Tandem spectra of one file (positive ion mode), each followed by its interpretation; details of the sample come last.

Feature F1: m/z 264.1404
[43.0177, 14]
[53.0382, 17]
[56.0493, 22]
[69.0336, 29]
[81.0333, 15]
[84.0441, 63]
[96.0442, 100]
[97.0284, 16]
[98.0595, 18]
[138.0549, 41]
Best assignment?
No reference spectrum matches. Candidate ion formulas, none certain: C15H19FNO2+ 0.13. Fragments with one fitting formula: 84.0441 C4H6NO+, 56.0493 C3H6N+, 53.0382 C4H5+, 43.0177 C2H3O+. Commonly read as 84.0441 (glutamate or glutamine fragment), though other structures fit. Observed at 1.5 min.

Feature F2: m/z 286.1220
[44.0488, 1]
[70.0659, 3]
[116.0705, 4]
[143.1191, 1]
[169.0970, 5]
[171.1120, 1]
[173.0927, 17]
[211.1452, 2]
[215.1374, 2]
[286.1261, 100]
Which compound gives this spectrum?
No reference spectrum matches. Candidate ion formulas, none certain: C12H20N3O3S+ 0.29. Fragments with one fitting formula: 116.0705 C5H10NO2+, 70.0659 C4H8N+, 44.0488 C2H6N+. Commonly read as 70.0659 (proline immonium), though other structures fit. Observed at 1.5 min.

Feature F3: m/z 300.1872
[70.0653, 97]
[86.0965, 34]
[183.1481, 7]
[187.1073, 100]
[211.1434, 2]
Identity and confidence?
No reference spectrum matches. No formula scored well. Fragments with one fitting formula: 86.0965 C5H12N+, 70.0653 C4H8N+. Commonly read as 86.0965 (leucine or isoleucine immonium), 70.0653 (proline immonium), though other structures fit. Observed at 1.6 min.

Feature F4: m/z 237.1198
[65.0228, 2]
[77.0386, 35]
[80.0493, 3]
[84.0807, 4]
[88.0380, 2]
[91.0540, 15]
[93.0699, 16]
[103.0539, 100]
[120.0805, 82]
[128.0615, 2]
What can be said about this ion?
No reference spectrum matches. No formula scored well. Fragments with one fitting formula: 93.0699 C7H9+. Observed at 1.6 min.

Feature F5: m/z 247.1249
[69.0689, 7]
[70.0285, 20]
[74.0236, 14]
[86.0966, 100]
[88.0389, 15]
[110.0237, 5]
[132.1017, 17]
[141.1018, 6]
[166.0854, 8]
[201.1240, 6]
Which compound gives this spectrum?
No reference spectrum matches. Candidate ion formulas, none certain: C14H19N2S+ 0.09. Fragments with one fitting formula: 86.0966 C5H12N+, 69.0689 C5H9+. Commonly read as 86.0966 (leucine or isoleucine immonium), though other structures fit. Observed at 1.7 min.

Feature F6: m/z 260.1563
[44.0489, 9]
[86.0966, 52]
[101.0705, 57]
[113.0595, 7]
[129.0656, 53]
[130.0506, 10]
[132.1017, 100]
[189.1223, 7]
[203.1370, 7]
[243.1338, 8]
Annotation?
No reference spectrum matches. No formula scored well. Fragments with one fitting formula: 44.0489 C2H6N+. Observed at 1.7 min.

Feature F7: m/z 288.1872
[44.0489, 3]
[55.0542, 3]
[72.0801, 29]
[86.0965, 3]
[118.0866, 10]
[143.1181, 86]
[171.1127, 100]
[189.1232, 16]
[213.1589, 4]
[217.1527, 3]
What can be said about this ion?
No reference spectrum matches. No formula scored well. Fragments with one fitting formula: 143.1181 C7H15N2O+, 72.0801 C4H10N+. Observed at 1.7 min.

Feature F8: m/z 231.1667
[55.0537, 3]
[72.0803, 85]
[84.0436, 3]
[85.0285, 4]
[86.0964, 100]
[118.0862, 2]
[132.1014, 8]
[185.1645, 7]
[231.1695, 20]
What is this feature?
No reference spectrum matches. No formula scored well. Observed at 1.8 min.

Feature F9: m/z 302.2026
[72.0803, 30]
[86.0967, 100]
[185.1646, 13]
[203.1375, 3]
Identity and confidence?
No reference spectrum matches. No formula scored well. Fragments with one fitting formula: 86.0967 C5H12N+, 72.0803 C4H10N+. Commonly read as 86.0967 (leucine or isoleucine immonium), though other structures fit. Observed at 1.8 min.

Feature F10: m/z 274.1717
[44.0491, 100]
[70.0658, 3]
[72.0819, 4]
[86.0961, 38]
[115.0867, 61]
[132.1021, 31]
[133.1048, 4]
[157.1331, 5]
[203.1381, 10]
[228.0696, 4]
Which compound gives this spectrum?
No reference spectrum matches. No formula scored well. Fragments with one fitting formula: 86.0961 C5H12N+, 44.0491 C2H6N+. Commonly read as 86.0961 (leucine or isoleucine immonium), though other structures fit. Observed at 1.9 min.

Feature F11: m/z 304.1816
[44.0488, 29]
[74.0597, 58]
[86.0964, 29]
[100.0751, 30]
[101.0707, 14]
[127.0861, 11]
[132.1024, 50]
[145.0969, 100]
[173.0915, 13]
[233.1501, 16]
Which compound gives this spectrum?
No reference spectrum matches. No formula scored well. Fragments with one fitting formula: 101.0707 C4H9N2O+, 86.0964 C5H12N+, 74.0597 C3H8NO+, 44.0488 C2H6N+. Commonly read as 86.0964 (leucine or isoleucine immonium), though other structures fit. Observed at 1.9 min.

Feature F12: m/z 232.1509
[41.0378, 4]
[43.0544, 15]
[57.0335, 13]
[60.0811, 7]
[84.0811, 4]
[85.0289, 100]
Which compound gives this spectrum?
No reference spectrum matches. No formula scored well. Fragments with one fitting formula: 60.0811 C3H10N+. Observed at 1.9 min.

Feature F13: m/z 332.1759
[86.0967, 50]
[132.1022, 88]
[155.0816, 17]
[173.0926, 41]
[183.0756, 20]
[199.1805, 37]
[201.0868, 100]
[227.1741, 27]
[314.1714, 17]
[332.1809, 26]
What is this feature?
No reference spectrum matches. No formula scored well. Fragments with one fitting formula: 132.1022 C6H14NO2+, 86.0967 C5H12N+. Commonly read as 86.0967 (leucine or isoleucine immonium), though other structures fit. Observed at 1.9 min.

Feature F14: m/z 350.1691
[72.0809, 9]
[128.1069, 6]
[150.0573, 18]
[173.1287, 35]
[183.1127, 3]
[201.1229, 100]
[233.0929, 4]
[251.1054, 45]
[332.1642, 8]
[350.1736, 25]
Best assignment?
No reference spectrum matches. Candidate ion formulas, none certain: C17H24N3O5+ 0.12. Fragments with one fitting formula: 72.0809 C4H10N+. Observed at 2.0 min.

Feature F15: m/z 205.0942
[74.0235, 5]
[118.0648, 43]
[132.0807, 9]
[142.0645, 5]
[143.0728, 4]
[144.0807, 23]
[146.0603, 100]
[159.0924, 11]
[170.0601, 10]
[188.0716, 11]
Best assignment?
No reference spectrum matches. No formula scored well. Observed at 2.0 min.

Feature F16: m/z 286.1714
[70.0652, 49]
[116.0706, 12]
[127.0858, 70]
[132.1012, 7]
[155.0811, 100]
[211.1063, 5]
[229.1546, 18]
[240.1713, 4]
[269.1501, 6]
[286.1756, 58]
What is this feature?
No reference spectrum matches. No formula scored well. Fragments with one fitting formula: 70.0652 C4H8N+. Commonly read as 70.0652 (proline immonium), though other structures fit. Observed at 2.1 min.

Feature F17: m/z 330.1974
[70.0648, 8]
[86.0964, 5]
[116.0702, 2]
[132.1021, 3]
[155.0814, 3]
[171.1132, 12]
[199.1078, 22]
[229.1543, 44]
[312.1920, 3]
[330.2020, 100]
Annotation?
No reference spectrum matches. No formula scored well. Fragments with one fitting formula: 86.0964 C5H12N+, 70.0648 C4H8N+. Commonly read as 70.0648 (proline immonium), though other structures fit. Observed at 2.1 min.

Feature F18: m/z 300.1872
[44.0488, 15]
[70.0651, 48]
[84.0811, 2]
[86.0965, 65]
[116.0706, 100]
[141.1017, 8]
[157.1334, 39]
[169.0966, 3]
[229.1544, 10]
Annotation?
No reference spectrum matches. No formula scored well. Fragments with one fitting formula: 86.0965 C5H12N+, 70.0651 C4H8N+, 44.0488 C2H6N+. Commonly read as 86.0965 (leucine or isoleucine immonium), 70.0651 (proline immonium), though other structures fit. Observed at 2.1 min.

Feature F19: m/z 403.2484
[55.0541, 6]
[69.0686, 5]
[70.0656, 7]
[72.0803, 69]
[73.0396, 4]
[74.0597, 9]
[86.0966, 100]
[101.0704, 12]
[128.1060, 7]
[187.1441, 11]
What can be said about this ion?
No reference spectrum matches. Candidate ion formulas, none certain: C25H31N4O+ 0.34. Fragments with one fitting formula: 101.0704 C4H9N2O+, 86.0966 C5H12N+, 74.0597 C3H8NO+, 72.0803 C4H10N+, 70.0656 C4H8N+, 55.0541 C4H7+. Commonly read as 86.0966 (leucine or isoleucine immonium), though other structures fit. Observed at 2.1 min.

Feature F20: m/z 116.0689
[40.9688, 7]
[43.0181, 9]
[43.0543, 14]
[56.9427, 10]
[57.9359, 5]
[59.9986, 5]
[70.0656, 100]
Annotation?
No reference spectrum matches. No formula scored well. Fragments with one fitting formula: 43.0543 C3H7+, 43.0181 C2H3O+. Observed at 2.1 min.

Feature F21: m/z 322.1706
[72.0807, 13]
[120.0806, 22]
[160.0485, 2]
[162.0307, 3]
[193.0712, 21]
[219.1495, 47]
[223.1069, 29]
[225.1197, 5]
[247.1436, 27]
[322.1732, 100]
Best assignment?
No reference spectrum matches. No formula scored well. Fragments with one fitting formula: 120.0806 C8H10N+, 72.0807 C4H10N+. Commonly read as 120.0806 (phenylalanine immonium), though other structures fit. Observed at 2.2 min.

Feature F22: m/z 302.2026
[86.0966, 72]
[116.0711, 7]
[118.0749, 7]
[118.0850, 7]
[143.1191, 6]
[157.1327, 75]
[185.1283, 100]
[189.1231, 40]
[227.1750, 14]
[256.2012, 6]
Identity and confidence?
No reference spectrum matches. No formula scored well. Fragments with one fitting formula: 118.0850 C5H12NO2+, 86.0966 C5H12N+. Commonly read as 86.0966 (leucine or isoleucine immonium), though other structures fit. Observed at 2.2 min.

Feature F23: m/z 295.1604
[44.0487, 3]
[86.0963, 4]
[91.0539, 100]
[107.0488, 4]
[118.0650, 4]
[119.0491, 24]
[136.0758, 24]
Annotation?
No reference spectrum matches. Candidate ion formulas, none certain: C10H23N4O6+ 0.54. Top candidate: [M+H]+ of C10H22N4O6. Assuming C10H23N4O6+: main product ions: 136.0758 C8H10NO+, 119.0491 C8H7O+, 107.0488 C7H7O+, 91.0539 C7H7+. Observed at 2.2 min.

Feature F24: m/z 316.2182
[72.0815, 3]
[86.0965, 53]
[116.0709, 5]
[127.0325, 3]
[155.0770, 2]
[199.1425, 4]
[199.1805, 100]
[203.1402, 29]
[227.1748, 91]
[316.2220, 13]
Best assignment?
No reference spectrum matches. No formula scored well. Fragments with one fitting formula: 116.0709 C5H10NO2+, 86.0965 C5H12N+. Commonly read as 86.0965 (leucine or isoleucine immonium), though other structures fit. Observed at 2.2 min.

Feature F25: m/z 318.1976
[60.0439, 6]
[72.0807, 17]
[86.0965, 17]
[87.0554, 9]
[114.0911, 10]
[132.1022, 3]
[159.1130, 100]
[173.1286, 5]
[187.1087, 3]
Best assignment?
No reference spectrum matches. No formula scored well. Fragments with one fitting formula: 87.0554 C3H7N2O+, 86.0965 C5H12N+, 72.0807 C4H10N+, 60.0439 C2H6NO+. Commonly read as 86.0965 (leucine or isoleucine immonium), though other structures fit. Observed at 2.3 min.

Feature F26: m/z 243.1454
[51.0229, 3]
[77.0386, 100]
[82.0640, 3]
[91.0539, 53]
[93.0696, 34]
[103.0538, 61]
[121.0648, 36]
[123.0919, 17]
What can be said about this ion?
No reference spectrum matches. Candidate ion formulas, none certain: C10H19N4O3+ 0.15. Fragments with one fitting formula: 123.0919 C7H11N2+, 103.0538 C8H7+, 93.0696 C7H9+, 91.0539 C7H7+, 77.0386 C6H5+. Commonly read as 91.0539 (benzyl or tropylium), though other structures fit. Observed at 2.3 min.

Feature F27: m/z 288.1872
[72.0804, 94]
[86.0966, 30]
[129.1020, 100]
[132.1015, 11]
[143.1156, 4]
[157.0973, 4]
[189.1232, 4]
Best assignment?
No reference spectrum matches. No formula scored well. Fragments with one fitting formula: 86.0966 C5H12N+, 72.0804 C4H10N+. Commonly read as 86.0966 (leucine or isoleucine immonium), though other structures fit. Observed at 2.3 min.

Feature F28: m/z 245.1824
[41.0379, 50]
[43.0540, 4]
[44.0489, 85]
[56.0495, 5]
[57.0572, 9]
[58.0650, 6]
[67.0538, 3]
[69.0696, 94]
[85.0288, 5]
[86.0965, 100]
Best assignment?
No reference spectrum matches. No formula scored well. Fragments with one fitting formula: 44.0489 C2H6N+, 41.0379 C3H5+. Observed at 2.3 min.

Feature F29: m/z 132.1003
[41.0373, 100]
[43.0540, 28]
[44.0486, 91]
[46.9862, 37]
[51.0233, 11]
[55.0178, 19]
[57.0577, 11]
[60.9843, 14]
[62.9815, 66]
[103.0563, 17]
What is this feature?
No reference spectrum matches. No formula scored well. Precursor loses C3H9NO2 to 41.0373. Fragments with one fitting formula: 44.0486 C2H6N+, 43.0540 C3H7+. Observed at 2.4 min.

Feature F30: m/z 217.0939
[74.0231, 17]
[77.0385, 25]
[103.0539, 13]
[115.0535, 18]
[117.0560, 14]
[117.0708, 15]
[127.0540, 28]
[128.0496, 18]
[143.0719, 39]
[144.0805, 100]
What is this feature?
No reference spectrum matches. No formula scored well. Fragments with one fitting formula: 103.0539 C8H7+, 77.0385 C6H5+, 74.0231 C2H4NO2+. Observed at 2.5 min.

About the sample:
Organism or sample type: Penicillium atrosanguineum
Acquired on: 6545 Q-TOF LC/MS
Preparation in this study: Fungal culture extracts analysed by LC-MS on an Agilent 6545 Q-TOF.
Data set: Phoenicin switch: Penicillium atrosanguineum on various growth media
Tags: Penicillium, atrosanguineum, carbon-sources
